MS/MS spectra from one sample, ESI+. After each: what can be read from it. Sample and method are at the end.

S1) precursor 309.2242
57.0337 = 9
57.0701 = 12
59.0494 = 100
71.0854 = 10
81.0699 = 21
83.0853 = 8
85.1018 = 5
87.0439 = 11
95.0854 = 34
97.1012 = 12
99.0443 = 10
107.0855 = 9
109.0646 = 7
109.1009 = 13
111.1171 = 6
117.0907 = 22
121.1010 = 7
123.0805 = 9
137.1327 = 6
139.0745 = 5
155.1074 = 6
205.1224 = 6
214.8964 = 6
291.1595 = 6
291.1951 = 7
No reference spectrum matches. No formula scored well. Small ions: 137.1327 C10H17+, 123.0805 C8H11O+, 121.1010 C9H13+, 111.1171 C8H15+, 109.1009 C8H13+, 109.0646 C7H9O+, 107.0855 C8H11+, 99.0443 C5H7O2+, 97.1012 C7H13+, 95.0854 C7H11+, 87.0439 C4H7O2+, 83.0853 C6H11+, 81.0699 C6H9+, 71.0854 C5H11+, 59.0494 C3H7O+, 57.0701 C4H9+, 57.0337 C3H5O+. Retention 0.2 min.

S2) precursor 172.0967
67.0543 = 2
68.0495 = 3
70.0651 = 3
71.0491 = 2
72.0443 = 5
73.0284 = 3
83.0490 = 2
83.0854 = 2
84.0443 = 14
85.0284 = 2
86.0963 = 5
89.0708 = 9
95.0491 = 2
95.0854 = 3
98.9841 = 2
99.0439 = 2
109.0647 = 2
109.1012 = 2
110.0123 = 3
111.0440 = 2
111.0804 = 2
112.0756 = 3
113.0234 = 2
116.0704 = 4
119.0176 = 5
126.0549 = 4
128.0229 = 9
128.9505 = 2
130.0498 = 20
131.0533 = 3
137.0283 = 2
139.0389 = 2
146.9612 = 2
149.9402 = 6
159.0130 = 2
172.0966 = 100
Ion C8H14NO3+, likely [M+H]+ of C8H13NO3; structure open. Confidence 0.81. Retention 0.4 min.
Peak assignments: m/z 172.0966 C8H14NO3+ precursor; m/z 130.0498 C5H8NO3+ (loss of C3H6); m/z 126.0549 C6H8NO2+ (loss of C2H6O); m/z 116.0704 C5H10NO2+ (loss of C3H4O); m/z 113.0234 C5H5O3+ (loss of C3H9N); m/z 112.0756 C6H10NO+ (loss of C2H4O2); m/z 111.0804 C7H11O+ (loss of CH3NO2); m/z 111.0440 C6H7O2+ (loss of C2H7NO); m/z 109.0647 C7H9O+ (loss of CH5NO2); m/z 99.0439 C5H7O2+ (loss of C3H7NO); m/z 95.0854 C7H11+ (loss of CH3NO3); m/z 95.0491 C6H7O+ (loss of C2H7NO2); m/z 86.0963 C5H12N+ (loss of C3H2O3); m/z 85.0284 C4H5O2+ (loss of C4H9NO); m/z 84.0443 C4H6NO+ (loss of C4H8O2); m/z 83.0854 C6H11+ (loss of C2H3NO3); m/z 83.0490 C5H7O+ (loss of C3H7NO2); m/z 73.0284 C3H5O2+ (loss of C5H9NO); m/z 72.0443 C3H6NO+; m/z 71.0491 C4H7O+; m/z 70.0651 C4H8N+; m/z 68.0495 C4H6N+; m/z 67.0543 C5H7+

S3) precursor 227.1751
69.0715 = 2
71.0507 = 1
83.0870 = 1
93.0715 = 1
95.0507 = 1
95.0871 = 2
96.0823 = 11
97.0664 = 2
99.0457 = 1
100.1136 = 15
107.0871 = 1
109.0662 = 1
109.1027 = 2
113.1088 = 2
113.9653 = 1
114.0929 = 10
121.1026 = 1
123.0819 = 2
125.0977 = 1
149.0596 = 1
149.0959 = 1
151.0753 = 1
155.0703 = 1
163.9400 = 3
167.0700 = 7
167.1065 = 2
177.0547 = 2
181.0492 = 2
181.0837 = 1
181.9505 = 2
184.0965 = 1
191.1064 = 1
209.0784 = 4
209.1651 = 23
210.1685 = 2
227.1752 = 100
Composition C12H23N2O2+; not identified further. A better scan would help confirm this. Retention 0.6 min.

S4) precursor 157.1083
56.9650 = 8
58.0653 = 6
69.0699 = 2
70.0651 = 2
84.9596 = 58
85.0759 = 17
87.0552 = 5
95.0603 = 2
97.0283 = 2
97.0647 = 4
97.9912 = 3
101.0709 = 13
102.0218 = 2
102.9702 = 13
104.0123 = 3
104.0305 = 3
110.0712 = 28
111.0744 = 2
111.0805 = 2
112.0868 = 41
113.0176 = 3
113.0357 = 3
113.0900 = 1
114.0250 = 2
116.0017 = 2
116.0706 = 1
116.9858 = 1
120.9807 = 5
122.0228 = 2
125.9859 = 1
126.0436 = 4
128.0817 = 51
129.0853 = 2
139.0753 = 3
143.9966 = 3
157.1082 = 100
Tentative composition C6H13N4O+. Confidence 0.59. Retention 0.3 min.
Peak assignments: m/z 157.1082 C6H13N4O+ precursor; m/z 128.0817 C5H10N3O+ (loss of CH3N); m/z 112.0868 C5H10N3+ (loss of CH3NO); m/z 110.0712 C5H8N3+ (loss of CH5NO); m/z 101.0709 C4H9N2O+ (loss of C2H4N2); m/z 87.0552 C3H7N2O+ (loss of C3H6N2); m/z 85.0759 C4H9N2+ (loss of C2H4N2O); m/z 58.0653 C3H8N+ (loss of C3H5N3O)
Structure candidates for C6H12N4O [M+H]+, most likely first: 1,3,5,7-tetrazatricyclo[3.3.1.13,7]decan-2-ol, OC1N2CN3CN(C2)CN1C3 (0.20); 1-oxido-3,5,7-triaza-1-azoniatricyclo[3.3.1.13,7]decane, [O-][N+]12CN3CN(CN(C3)C1)C2 (in silico) (0.04); other (0.76)

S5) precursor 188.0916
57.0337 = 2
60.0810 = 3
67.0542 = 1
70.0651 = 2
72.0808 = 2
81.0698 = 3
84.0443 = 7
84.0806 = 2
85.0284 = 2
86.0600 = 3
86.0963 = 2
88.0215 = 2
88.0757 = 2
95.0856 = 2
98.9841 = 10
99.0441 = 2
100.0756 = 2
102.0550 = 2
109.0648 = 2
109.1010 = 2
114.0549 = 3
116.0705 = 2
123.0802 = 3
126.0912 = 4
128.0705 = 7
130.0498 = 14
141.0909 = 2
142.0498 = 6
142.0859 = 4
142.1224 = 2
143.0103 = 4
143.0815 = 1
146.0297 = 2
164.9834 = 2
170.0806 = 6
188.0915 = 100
Ion C8H14NO4+, likely [M+H]+ of C8H13NO4; structure open. Confidence 0.82. Retention 0.4 min.
Peak assignments: m/z 188.0915 C8H14NO4+ precursor; m/z 170.0806 C8H12NO3+ (loss of H2O); m/z 142.0859 C7H12NO2+ (loss of CH2O2); m/z 142.0498 C6H8NO3+ (loss of C2H6O); m/z 130.0498 C5H8NO3+ (loss of C3H6O); m/z 128.0705 C6H10NO2+ (loss of C2H4O2); m/z 126.0912 C7H12NO+ (loss of CH2O3); m/z 116.0705 C5H10NO2+ (loss of C3H4O2); m/z 114.0549 C5H8NO2+ (loss of C3H6O2); m/z 109.0648 C7H9O+ (loss of CH5NO3); m/z 102.0550 C4H8NO2+ (loss of C4H6O2); m/z 100.0756 C5H10NO+ (loss of C3H4O3); m/z 99.0441 C5H7O2+ (loss of C3H7NO2); m/z 95.0856 C7H11+ (loss of CH3NO4); m/z 88.0757 C4H10NO+; m/z 86.0963 C5H12N+; m/z 86.0600 C4H8NO+; m/z 85.0284 C4H5O2+; m/z 84.0806 C5H10N+; m/z 84.0443 C4H6NO+; m/z 81.0698 C6H9+; m/z 72.0808 C4H10N+; m/z 70.0651 C4H8N+; m/z 67.0542 C5H7+; m/z 60.0810 C3H10N+; m/z 57.0337 C3H5O+

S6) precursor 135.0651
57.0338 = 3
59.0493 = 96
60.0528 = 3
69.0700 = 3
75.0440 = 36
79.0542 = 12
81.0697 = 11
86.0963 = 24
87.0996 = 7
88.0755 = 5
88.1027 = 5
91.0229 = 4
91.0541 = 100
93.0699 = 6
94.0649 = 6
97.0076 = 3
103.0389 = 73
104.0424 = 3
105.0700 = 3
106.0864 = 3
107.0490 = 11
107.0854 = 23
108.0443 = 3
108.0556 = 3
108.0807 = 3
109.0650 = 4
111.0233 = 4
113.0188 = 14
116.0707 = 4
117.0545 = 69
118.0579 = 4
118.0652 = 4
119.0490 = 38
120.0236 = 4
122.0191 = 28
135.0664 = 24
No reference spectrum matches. No formula scored well. Neutral losses: H2O to 117.0545, CH4O to 103.0389, C2H4O2 to 75.0440. Small ions: 117.0545 C5H9O3+, 103.0389 C4H7O3+, 81.0697 C6H9+, 75.0440 C3H7O2+, 59.0493 C3H7O+. Retention 0.4 min.

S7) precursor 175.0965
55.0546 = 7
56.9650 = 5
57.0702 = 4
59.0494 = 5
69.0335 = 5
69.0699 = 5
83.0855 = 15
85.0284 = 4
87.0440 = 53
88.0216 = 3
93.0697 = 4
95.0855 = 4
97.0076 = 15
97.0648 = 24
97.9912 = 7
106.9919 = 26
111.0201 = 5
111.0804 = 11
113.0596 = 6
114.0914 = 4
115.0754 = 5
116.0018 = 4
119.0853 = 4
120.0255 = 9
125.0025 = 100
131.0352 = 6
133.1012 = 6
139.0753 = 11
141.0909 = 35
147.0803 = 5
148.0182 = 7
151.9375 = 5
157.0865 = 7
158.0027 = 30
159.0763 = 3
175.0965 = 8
Ion C8H15O4+, likely [M+H]+ of C8H14O4; structure open. Much of the strong signal is not assigned to this ion. Retention 0.8 min.

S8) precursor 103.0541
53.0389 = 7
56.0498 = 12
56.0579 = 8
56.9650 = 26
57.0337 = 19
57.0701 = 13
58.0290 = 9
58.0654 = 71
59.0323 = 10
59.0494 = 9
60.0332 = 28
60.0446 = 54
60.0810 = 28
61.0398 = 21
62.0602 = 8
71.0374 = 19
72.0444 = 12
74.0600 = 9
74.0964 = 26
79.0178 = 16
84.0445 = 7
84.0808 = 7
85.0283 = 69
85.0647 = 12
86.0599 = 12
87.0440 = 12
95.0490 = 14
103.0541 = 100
Tentative composition C8H7+. The call may need more than this one scan. Retention 0.6 min.

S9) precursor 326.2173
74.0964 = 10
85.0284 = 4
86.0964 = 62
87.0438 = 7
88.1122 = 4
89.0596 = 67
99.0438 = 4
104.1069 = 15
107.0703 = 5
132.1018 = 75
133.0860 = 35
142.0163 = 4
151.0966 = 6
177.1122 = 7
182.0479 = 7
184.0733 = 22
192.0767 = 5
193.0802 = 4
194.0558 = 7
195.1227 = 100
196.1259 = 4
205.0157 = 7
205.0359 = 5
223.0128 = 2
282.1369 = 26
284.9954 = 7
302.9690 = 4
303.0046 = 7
Tentative composition C14H32NO7+. Another ion of the same compound would help confirm this. Confidence 0.71. Retention 0.4 min.
Peak assignments: m/z 195.1227 C8H19O5+; m/z 177.1122 C8H17O4+; m/z 151.0966 C6H15O4+; m/z 133.0860 C6H13O3+; m/z 132.1018 C6H14NO2+; m/z 107.0703 C4H11O3+; m/z 104.1069 C5H14NO+; m/z 89.0596 C4H9O2+; m/z 88.1122 C5H14N+; m/z 87.0438 C4H7O2+; m/z 86.0964 C5H12N+; m/z 85.0284 C4H5O2+; m/z 74.0964 C4H12N+

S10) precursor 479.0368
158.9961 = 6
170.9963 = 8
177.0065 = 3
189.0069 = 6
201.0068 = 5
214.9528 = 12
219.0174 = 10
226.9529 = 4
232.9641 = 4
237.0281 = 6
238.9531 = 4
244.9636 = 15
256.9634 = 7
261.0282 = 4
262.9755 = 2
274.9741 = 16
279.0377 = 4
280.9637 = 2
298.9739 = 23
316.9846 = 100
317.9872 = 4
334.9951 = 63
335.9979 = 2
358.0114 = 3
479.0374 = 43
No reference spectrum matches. No formula scored well. Neutral losses: C6H10O5 to 316.9846, C6H12O6 to 298.9739. Retention 0.4 min.

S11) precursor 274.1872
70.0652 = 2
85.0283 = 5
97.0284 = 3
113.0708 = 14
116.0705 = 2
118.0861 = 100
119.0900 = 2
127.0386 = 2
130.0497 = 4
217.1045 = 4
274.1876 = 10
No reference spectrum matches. Tentative formulas, best first: C11H24N5O3+, score 0.38. Small ions: 113.0708 C5H9N2O+. Retention 0.3 min.

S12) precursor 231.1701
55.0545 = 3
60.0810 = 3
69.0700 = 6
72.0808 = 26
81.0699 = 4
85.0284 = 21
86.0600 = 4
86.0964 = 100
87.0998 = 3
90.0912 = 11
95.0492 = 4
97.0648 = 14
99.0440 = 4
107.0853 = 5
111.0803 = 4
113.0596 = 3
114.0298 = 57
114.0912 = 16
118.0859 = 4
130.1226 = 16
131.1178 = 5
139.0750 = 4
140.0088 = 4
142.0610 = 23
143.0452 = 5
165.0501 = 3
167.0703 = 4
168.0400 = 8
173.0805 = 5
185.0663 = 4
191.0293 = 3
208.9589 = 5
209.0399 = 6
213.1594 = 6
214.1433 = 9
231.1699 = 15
Ion C11H23N2O3+, likely [M+H]+ of C11H22N2O3; structure open. Confidence 0.83. Retention 0.7 min.
Peak assignments: m/z 231.1699 C11H23N2O3+ precursor; m/z 214.1433 C11H20NO3+ (loss of NH3); m/z 213.1594 C11H21N2O2+ (loss of H2O); m/z 131.1178 C6H15N2O+; m/z 130.1226 C7H16NO+; m/z 114.0912 C6H12NO+; m/z 107.0853 C8H11+; m/z 99.0440 C5H7O2+; m/z 97.0648 C6H9O+; m/z 90.0912 C4H12NO+; m/z 86.0964 C5H12N+; m/z 86.0600 C4H8NO+; m/z 85.0284 C4H5O2+; m/z 72.0808 C4H10N+; m/z 69.0700 C5H9+

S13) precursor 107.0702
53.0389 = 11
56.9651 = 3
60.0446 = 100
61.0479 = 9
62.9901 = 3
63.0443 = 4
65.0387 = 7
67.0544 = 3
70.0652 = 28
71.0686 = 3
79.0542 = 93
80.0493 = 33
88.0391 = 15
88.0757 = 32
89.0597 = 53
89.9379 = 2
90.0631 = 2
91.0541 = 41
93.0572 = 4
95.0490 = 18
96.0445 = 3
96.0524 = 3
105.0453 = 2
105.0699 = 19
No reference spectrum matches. No formula scored well. Neutral losses: H2O to 89.0597, 3 H2O to 53.0389. Small ions: 89.0597 C4H9O2+, 70.0652 C4H8N+, 60.0446 C2H6NO+. Possible markers: 89.0597 (polyethylene glycol unit), 70.0652 (proline immonium). Retention 0.4 min.

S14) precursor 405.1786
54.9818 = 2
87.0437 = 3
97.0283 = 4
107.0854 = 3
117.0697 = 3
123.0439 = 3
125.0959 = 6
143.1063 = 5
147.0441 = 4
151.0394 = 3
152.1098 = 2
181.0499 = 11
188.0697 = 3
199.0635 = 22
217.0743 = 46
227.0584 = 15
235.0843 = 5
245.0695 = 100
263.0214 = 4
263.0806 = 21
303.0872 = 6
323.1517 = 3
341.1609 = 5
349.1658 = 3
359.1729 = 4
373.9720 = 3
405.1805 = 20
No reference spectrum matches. No formula scored well. Small ions: 143.1063 C8H15O2+, 125.0959 C8H13O+. Retention 0.9 min.

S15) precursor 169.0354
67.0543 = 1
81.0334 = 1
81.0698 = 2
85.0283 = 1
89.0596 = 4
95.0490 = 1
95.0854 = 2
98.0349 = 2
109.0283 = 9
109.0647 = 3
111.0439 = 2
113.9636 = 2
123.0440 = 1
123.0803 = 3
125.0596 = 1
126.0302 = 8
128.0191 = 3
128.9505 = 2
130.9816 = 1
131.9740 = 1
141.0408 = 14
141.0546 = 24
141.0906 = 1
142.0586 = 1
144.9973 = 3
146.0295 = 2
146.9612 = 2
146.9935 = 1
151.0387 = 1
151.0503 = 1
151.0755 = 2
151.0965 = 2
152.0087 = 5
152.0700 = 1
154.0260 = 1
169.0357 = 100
Ion C5H5N4O3+, likely [M+H]+ of C5H4N4O3; structure open. Retention 0.4 min.

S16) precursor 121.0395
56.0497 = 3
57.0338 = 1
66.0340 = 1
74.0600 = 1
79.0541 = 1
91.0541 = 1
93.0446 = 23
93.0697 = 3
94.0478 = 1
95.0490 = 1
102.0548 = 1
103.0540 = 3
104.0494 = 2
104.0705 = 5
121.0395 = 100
Composition C6H5N2O+; not identified further. A better scan would help confirm this. Confidence 0.96. Retention 0.4 min.
Peak assignments: m/z 121.0395 C6H5N2O+ precursor; m/z 93.0446 C5H5N2+ (loss of CO); m/z 66.0340 C4H4N+ (loss of C2HNO)

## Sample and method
Source given for the study: built environment
MS platform: Q Exactive
Method: C18 positive ESI Q Exactive Plus
Extract: 50% ethanol
Setting: research building
Material: linoleum surface swab
Surface location: elevatorFloor
Data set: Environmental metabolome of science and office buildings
